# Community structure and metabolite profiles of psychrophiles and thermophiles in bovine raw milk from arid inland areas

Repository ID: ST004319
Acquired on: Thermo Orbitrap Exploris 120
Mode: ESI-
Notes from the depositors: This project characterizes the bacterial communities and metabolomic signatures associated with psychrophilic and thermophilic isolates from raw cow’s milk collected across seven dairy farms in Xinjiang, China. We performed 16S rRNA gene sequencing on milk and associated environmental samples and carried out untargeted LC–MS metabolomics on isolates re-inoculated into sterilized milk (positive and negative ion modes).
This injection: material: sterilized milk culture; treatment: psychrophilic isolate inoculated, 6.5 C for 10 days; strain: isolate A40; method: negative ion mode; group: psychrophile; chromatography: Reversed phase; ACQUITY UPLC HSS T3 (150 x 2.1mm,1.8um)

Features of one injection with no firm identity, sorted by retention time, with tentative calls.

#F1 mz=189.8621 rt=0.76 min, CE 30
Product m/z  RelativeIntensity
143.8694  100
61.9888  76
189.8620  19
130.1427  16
Reads as inorganic or metal-containing ion. This scan alone may not settle the call. Confidence 0.77.

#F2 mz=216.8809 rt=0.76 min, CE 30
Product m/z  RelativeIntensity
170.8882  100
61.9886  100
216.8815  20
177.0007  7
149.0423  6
Reads as inorganic or metal-containing ion. Confidence 0.80.

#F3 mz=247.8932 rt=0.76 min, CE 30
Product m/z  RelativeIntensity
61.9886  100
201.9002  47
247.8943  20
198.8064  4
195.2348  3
Reads as inorganic or metal-containing ion. This scan alone may not settle the call. Confidence 0.78.

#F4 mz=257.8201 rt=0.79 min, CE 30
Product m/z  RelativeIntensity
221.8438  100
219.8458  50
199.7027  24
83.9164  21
Reads as inorganic or metal-containing ion. This scan alone may not settle the call. Confidence 0.78.

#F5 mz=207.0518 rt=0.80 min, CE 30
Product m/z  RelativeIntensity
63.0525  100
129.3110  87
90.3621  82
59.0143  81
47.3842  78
Composition C7H11O7-; not identified further. This scan alone may not settle the call. Some main peaks are unassigned, so the spectrum may be mixed.

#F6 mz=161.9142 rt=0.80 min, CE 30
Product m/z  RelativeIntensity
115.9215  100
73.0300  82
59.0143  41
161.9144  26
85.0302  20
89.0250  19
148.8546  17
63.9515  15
Reads as inorganic or metal-containing ion. This scan alone may not settle the call. Confidence 0.78.

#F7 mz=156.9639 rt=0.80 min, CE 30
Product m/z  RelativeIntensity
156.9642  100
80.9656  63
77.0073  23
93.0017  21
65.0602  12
[M-H]- of C2H6O4S2; best candidate, uncertain: 1-hydroxy-2-sulfosulfanylethane, O=S(=O)(O)SCCO. Class: Organic sulfuric acids and derivatives. Confidence 0.66.
Annotated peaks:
  156.9642: C2H5O4S2- (precursor)
  93.0017: C2H5O2S- loss of O2S
  80.9656: HO3S- loss of C2H4OS
  77.0073: C2H5OS- loss of SO3
Structure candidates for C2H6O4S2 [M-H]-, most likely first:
  1-hydroxy-2-sulfosulfanylethane, O=S(=O)(O)SCCO, p=0.66
  sulfosulfanyloxyethane, CCOSS(=O)(=O)O, p=0.06
  other, p=0.28

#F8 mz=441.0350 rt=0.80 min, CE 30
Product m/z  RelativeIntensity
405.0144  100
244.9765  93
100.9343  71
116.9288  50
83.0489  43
Reads as inorganic or metal-containing ion. Confidence 0.80.
